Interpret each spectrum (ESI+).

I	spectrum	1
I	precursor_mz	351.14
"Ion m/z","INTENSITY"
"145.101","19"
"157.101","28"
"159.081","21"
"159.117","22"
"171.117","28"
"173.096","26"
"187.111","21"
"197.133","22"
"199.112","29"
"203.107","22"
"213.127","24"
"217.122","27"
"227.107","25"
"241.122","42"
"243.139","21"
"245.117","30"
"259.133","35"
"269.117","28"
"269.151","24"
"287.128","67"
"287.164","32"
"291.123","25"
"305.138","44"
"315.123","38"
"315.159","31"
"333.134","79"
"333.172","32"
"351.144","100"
Probably not a sample metabolite as such: calcium adduct ion, CaC18H28O2Cl+. Elutes at 5.1 min.

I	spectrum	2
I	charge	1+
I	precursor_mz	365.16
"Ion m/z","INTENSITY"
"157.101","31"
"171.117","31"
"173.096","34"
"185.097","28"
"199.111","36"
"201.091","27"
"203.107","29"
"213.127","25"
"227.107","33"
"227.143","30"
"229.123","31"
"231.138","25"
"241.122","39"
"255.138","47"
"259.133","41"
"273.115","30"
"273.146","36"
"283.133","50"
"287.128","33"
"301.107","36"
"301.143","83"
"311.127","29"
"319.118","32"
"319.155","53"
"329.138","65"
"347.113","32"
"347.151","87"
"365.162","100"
By mass alone: 171.117 C13H15+. Elutes at 4.9 min.

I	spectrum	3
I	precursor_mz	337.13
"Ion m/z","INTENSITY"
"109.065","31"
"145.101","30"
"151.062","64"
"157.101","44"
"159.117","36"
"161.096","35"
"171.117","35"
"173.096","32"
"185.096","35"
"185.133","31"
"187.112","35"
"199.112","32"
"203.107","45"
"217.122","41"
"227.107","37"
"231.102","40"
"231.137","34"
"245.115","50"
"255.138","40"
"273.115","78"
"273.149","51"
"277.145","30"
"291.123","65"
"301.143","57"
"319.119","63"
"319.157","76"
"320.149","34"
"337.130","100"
Probably not a sample metabolite as such: calcium adduct ion, CaC14H26O5Na+. Elutes at 4.6 min.

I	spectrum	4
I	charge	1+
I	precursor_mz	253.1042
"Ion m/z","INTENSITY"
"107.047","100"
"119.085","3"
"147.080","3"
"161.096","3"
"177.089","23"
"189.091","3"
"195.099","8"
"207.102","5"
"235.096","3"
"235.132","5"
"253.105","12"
Unassigned. Elutes at 4.7 min.

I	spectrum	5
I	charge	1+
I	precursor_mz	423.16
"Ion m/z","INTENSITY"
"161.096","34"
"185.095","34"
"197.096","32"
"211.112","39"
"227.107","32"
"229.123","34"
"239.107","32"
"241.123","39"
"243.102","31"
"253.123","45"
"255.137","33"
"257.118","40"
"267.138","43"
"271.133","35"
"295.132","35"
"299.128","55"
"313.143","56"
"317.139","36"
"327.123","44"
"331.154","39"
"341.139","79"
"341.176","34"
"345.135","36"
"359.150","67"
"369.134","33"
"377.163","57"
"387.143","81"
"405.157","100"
Probably not a sample metabolite as such: calcium adduct ion, CaC16H33NO7S+. This scan alone may not settle the call. Elutes at 4.7 min.

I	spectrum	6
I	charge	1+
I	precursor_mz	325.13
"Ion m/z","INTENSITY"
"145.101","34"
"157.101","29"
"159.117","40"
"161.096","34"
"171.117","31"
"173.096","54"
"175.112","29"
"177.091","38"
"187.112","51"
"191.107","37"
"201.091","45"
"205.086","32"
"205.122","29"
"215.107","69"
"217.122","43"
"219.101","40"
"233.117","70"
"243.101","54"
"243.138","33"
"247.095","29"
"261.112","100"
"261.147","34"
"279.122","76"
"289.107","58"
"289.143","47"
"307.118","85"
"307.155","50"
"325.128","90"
By mass alone: 171.117 C13H15+, 159.117 C12H15+. Elutes at 4.6 min.

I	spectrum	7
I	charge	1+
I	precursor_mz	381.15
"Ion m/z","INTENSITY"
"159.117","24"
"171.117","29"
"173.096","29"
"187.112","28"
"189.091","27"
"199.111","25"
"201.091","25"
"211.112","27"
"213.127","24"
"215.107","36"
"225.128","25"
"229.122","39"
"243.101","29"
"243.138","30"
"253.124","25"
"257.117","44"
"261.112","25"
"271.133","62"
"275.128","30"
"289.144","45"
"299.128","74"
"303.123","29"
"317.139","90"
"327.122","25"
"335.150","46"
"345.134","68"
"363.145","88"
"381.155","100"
By mass alone: 171.117 C13H15+, 159.117 C12H15+. Elutes at 4.6 min.

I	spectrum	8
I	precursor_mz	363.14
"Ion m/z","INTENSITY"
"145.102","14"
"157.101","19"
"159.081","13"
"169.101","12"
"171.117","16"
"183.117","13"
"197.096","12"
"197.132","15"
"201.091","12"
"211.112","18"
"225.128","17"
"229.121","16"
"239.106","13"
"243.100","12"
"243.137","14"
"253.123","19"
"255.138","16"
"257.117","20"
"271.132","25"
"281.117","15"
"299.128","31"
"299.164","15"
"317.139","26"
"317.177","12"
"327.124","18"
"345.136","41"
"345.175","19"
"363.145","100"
By mass alone: 171.117 C13H15+, 169.101 C13H13+. Elutes at 4.6 min.

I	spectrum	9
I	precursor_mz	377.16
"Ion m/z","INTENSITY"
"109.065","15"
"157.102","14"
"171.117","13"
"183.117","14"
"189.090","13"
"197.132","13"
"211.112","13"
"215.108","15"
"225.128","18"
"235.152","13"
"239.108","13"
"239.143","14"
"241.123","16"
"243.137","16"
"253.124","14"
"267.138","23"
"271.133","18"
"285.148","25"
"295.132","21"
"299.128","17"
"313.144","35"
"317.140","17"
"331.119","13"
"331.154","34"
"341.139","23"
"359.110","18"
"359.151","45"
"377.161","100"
By mass alone: 171.117 C13H15+, 109.065 C7H9O+. Elutes at 5.1 min.

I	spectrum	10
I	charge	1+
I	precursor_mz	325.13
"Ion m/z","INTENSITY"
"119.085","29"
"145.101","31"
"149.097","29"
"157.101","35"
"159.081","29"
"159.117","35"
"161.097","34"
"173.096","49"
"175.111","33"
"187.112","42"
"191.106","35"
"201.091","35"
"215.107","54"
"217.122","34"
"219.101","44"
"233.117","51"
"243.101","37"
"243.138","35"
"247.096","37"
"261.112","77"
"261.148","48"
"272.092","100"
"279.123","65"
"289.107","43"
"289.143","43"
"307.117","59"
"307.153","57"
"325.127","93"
By mass alone: 159.117 C12H15+, 149.097 C10H13O+, 119.085 C9H11+. Elutes at 5.1 min.

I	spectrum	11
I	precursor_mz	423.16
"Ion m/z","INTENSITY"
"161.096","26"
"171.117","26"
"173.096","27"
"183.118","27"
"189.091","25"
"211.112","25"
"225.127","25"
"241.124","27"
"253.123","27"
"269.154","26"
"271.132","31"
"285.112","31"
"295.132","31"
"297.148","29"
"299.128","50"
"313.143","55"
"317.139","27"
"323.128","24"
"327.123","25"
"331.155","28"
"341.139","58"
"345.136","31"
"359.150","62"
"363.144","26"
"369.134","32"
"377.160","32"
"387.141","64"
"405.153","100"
Probably not a sample metabolite as such: calcium adduct ion, CaC16H33NO7S+. This scan alone may not settle the call. Elutes at 4.9 min.

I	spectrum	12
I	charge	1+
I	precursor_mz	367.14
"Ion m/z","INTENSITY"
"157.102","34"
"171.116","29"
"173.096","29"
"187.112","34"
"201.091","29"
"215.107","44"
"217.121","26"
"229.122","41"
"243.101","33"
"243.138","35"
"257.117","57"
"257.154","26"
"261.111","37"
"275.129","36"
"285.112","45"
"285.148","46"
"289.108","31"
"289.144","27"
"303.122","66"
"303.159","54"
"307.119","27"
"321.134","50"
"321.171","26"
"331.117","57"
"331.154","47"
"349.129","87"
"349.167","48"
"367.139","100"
By mass alone: 171.116 C13H15+. Elutes at 4.8 min.

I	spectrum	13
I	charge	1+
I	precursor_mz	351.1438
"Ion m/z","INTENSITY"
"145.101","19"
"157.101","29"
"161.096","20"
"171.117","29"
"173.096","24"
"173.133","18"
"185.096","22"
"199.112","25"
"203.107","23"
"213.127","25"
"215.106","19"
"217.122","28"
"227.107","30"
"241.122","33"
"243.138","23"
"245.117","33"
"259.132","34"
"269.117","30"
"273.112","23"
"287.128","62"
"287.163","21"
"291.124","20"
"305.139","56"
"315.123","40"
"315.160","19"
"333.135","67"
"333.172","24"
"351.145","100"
By mass alone: 173.133 C13H17+, 171.117 C13H15+. Elutes at 4.8 min.

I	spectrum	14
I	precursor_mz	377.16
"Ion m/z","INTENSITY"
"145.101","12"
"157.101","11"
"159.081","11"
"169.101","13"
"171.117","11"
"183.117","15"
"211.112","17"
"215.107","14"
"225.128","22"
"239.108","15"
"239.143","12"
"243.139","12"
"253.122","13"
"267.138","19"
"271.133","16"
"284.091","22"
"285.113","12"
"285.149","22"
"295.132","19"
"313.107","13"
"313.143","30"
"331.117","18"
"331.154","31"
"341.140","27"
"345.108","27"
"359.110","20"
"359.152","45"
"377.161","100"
By mass alone: 171.117 C13H15+, 169.101 C13H13+. Elutes at 4.9 min.

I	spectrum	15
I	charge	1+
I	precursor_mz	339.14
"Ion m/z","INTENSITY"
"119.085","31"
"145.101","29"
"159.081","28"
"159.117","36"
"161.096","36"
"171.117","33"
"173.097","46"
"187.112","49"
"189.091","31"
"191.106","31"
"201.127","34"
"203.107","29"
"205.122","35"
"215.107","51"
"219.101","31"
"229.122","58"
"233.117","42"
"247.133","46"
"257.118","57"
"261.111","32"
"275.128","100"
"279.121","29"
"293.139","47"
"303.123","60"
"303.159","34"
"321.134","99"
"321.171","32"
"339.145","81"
Probably not a sample metabolite as such: calcium adduct ion, CaC17H28O2Cl+. Elutes at 4.7 min.

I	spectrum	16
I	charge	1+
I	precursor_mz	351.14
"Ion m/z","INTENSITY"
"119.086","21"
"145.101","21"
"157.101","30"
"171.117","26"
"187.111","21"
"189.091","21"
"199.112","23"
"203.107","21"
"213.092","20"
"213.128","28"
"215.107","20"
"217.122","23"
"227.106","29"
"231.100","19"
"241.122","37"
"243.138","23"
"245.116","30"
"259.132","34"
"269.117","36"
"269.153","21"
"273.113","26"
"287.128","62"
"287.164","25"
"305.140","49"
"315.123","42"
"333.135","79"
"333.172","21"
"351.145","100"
Probably not a sample metabolite as such: calcium adduct ion, CaC18H28O2Cl+. Elutes at 4.7 min.

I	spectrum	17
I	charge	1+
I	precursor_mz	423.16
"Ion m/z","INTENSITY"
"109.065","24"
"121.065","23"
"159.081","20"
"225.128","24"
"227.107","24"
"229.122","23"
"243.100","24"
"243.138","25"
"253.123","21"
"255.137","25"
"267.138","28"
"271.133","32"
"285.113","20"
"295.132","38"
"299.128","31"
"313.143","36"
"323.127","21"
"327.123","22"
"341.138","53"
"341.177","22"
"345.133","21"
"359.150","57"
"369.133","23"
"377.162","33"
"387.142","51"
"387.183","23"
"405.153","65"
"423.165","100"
Probably not a sample metabolite as such: calcium adduct ion, CaC16H33NO7S+. This scan alone may not settle the call. Elutes at 5.0 min.

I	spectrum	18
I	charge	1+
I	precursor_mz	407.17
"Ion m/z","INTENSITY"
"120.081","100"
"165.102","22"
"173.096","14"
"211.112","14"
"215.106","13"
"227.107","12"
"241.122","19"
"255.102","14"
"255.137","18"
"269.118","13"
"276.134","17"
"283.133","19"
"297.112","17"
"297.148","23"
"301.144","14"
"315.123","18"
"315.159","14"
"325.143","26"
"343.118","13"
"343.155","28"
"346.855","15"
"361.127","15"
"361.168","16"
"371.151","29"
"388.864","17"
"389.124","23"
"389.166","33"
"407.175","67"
By mass alone: 165.102 C9H13N2O+, 120.081 C8H10N+. Elutes at 4.7 min.

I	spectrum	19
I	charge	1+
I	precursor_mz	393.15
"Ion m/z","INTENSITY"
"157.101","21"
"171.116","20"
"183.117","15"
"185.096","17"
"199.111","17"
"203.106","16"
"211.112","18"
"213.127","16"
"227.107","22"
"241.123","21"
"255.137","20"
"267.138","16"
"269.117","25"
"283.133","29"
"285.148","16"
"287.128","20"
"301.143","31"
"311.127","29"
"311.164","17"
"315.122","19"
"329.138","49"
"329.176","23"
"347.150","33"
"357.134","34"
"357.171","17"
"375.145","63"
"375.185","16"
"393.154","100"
Probably not a sample metabolite as such: calcium adduct ion, CaC15H31NO6S+. Elutes at 5.0 min.

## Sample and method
Source given for the study: environmental samples
Instrument: Q Exactive
Sample metadata: material: seawater dissolved organic matter; latitude and longitude as deposited: 34.85 N, 121.60 W; extract: PPL solid-phase extraction, methanol elution; method: C18 reverse phase, positive ESI, Q Exactive
Study: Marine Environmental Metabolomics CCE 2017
